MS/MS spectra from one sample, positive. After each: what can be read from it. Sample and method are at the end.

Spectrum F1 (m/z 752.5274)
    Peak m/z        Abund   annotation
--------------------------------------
     184.073         1000 C5H15NO4P+
     387.289          292  C25H39O3+
     146.981          101
     185.076           89
     752.526           88 C42H75NO8P+ (precursor)
     388.292           88
     611.540           58  C41H71O3+
     697.481           55 C39H70O8P+ (C3H5N lost)
     573.487           51  C37H65O4+
     364.263           48
Call: Tentatively the lipid PC 34:5 (C42H74NO8P, [M+H]+). This ion alone may not settle the call. RT 602 s.

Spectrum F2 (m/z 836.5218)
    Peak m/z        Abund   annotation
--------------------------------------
     184.073         1000 C5H15NO4P+
     695.503          196  C47H67O4+
     834.599          113
     696.506          109
     185.077           57
Call: Tentative composition C49H75NO8P+. Class: Glycerophospholipids. RT 599 s.

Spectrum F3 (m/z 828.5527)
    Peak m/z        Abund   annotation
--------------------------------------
     184.073         1000
     828.550          121 C46H80NNaO8P+ (precursor)
     645.485          106
     769.479           87 C43H71NaO8P+ (C3H9N lost)
     146.981           66
     770.483           49
     646.489           48
Call: Tentative composition C46H80NNaO8P+. Class: Glycerophospholipids. RT 573 s.

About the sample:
Source given for the study: food metagenome
Mass spectrometer: maXis
Preparation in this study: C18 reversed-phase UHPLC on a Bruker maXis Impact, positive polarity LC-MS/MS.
Material: salmon
Setting: food
Method: maXis Impact C18 RP-UHPLC positive mode
Dataset: GFOP CMI workshop test data
Keywords: CMI workshop
